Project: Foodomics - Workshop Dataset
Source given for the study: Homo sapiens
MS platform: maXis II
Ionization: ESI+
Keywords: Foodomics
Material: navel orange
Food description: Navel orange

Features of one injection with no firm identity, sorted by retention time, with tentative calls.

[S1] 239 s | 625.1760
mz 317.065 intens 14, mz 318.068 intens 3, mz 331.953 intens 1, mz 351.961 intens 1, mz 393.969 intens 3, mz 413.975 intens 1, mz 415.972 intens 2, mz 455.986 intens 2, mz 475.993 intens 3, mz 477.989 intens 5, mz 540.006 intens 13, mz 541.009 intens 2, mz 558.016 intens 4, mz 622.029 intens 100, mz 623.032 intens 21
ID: Ion formula C28H33O16+; adduct and structure open. Some main peaks are unassigned, so the spectrum may be mixed.

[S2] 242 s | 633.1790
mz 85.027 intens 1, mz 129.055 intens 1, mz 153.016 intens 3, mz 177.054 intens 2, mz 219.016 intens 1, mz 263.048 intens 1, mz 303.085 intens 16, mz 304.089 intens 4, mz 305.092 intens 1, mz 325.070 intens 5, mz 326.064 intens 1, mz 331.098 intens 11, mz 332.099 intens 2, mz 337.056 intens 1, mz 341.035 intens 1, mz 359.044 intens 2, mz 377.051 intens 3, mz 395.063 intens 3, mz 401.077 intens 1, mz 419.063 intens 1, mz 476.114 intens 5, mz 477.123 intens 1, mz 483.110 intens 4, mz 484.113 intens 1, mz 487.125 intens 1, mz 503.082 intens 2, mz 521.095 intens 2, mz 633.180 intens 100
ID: Likely Neohesperidin, COc1ccc(C2CC(=O)c3c(O)cc(OC4OC(CO)C(O)C(O)C4OC4OC(C)C(O)C(O)C4O)cc3O2)cc1O or a close isomer (C28H34O15, [M+Na]+). Likely class: Flavonoids. Estimated probability 0.88.
Annotated peaks: m/z 85.027 C4H5O2+; m/z 153.016 C7H5O4+; m/z 177.054 C10H9O3+; m/z 303.085 C16H15O6+; m/z 337.056 C8H17O14+; m/z 359.044 C10H15O14+; m/z 476.114 C19H24O14+•; m/z 477.123 C19H25O14+; m/z 633.180 C28H34NaO15+ precursor
Ranked candidates for C28H34O15 [M+Na]+: Neohesperidin, COc1ccc(C2CC(=O)c3c(O)cc(OC4OC(CO)C(O)C(O)C4OC4OC(C)C(O)C(O)C4O)cc3O2)cc1O (0.10); Hesperidin, COc1ccc(C2CC(=O)c3c(O)cc(OC4OC(COC5OC(C)C(O)C(O)C5O)C(O)C(O)C4O)cc3O2)cc1O (0.06); COc1cc(C2CC(=O)c3c(O)cc(OC4OC(CO)C(O)C(O)C4OC4OC(C)C(O)C(O)C4O)cc3O2)ccc1O (0.06); COc1ccc(C=CC(=O)c2c(O)cc(OC3OC(CO)C(O)C(O)C3OC3OC(C)C(O)C(O)C3O)cc2O)cc1O (0.06); Clematin, COc1cc(C2CC(=O)c3c(O)cc(OC4OC(COC5OC(C)C(O)C(O)C5O)C(O)C(O)C4O)cc3O2)ccc1O (0.04); something else (0.68)

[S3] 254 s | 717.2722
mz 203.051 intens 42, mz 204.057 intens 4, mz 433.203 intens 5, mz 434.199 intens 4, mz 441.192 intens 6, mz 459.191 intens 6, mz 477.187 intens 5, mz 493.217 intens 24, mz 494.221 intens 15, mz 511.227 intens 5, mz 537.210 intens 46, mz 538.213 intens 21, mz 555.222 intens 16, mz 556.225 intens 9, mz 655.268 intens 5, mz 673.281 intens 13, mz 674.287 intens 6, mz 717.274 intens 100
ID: Losses from the precursor: CO2 to 673.281.

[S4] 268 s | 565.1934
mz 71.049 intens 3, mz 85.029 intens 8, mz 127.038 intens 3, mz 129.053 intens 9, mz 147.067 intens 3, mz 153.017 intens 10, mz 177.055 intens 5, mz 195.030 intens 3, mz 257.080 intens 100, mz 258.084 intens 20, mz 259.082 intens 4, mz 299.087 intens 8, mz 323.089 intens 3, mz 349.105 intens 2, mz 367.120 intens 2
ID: [M+H]+ of C27H32O13; a weak lead is CC1OC(OCC2OC(Oc3cc(O)c4c(c3)OC(c3ccccc3)CC4=O)C(O)C(O)C2O)C(O)C(O)C1O or something close to it. Likely class: Flavonoids. Estimated probability 0.52.
Annotated peaks: m/z 129.053 C6H9O3+; m/z 153.017 C7H5O4+; m/z 177.055 C10H9O3+; m/z 257.080 C15H13O4+; m/z 299.087 C17H15O5+
Ranked candidates for C27H32O13 [M+H]+: CC1OC(OCC2OC(Oc3cc(O)c4c(c3)OC(c3ccccc3)CC4=O)C(O)C(O)C2O)C(O)C(O)C1O (0.24); Pinocembrin 7-rhamnosylglucoside, CC1OC(OC2C(Oc3cc(O)c4c(c3)OC(c3ccccc3)CC4=O)OC(CO)C(O)C2O)C(O)C(O)C1O (0.17); CC1OC(OC2C(O)C(CO)OC(Oc3cc(O)c4c(c3)OC(c3ccccc3)CC4=O)C2O)C(O)C(O)C1O (0.04); something else (0.55)

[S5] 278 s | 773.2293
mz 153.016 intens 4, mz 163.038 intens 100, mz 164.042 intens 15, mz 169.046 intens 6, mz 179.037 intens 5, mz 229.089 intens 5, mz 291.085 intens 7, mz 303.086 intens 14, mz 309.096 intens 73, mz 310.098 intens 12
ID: [M+H]+ of C37H40O18; a weak lead is COc1ccc(C2CC(=O)c3c(O)cc(OC4OC(COC5OC(C)C(O)C(O)C5O)C(O)C(OC(=O)C=Cc5ccc(O)c(O)c5)C4O)cc3O2)cc1O or something close to it. Estimated probability 0.51.
Annotated peaks: m/z 153.016 C7H5O4+; m/z 163.038 C9H7O3+; m/z 229.089 C7H17O8+; m/z 291.085 C15H15O6+; m/z 303.086 C16H15O6+; m/z 309.096 C15H17O7+

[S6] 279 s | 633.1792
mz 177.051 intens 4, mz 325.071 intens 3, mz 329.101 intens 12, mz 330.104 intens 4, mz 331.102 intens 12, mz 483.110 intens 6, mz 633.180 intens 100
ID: [M+Na]+ of C28H34O15; a weak lead is Hesperidin, COc1ccc(C2CC(=O)c3c(O)cc(OC4OC(COC5OC(C)C(O)C(O)C5O)C(O)C(O)C4O)cc3O2)cc1O or something close to it. Likely class: Flavonoids. Estimated probability 0.65.
Annotated peaks: m/z 177.051 C8H10NaO3+; m/z 325.071 C9H18NaO11+; m/z 329.101 C18H17O6+; m/z 331.102 C14H19O9+; m/z 633.180 C28H34NaO15+ precursor
Ranked candidates for C28H34O15 [M+Na]+: Hesperidin, COc1ccc(C2CC(=O)c3c(O)cc(OC4OC(COC5OC(C)C(O)C(O)C5O)C(O)C(O)C4O)cc3O2)cc1O (0.23); Neohesperidin, COc1ccc(C2CC(=O)c3c(O)cc(OC4OC(CO)C(O)C(O)C4OC4OC(C)C(O)C(O)C4O)cc3O2)cc1O (0.03); something else (0.74)

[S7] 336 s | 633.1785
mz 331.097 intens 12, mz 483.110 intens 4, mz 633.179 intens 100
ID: Likely Hesperidin, COc1ccc(C2CC(=O)c3c(O)cc(OC4OC(COC5OC(C)C(O)C(O)C5O)C(O)C(O)C4O)cc3O2)cc1O or a close isomer (C28H34O15, [M+Na]+). Likely class: Flavonoids. Estimated probability 0.72.
Ranked candidates for C28H34O15 [M+Na]+: Hesperidin, COc1ccc(C2CC(=O)c3c(O)cc(OC4OC(COC5OC(C)C(O)C(O)C5O)C(O)C(O)C4O)cc3O2)cc1O (0.09); Clematin, COc1cc(C2CC(=O)c3c(O)cc(OC4OC(COC5OC(C)C(O)C(O)C5O)C(O)C(O)C4O)cc3O2)ccc1O (0.05); Neohesperidin, COc1ccc(C2CC(=O)c3c(O)cc(OC4OC(CO)C(O)C(O)C4OC4OC(C)C(O)C(O)C4O)cc3O2)cc1O (0.03); something else (0.83)

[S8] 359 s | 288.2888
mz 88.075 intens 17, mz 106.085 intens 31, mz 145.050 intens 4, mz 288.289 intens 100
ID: Ion formula C17H38NO2+; adduct and structure open. Estimated probability 1.00.
Annotated peaks: m/z 88.075 C4H10NO+; m/z 106.085 C4H12NO2+; m/z 288.289 C17H38NO2+ precursor
Ranked candidates for C17H34O2 [M+NH4]+: Methyl hexadecanoate, CCCCCCCCCCCCCCCC(=O)OC (0.30); FA 17:0, CCCCCCCCCCCCCCCCC(=O)O (0.16); something else (0.54)
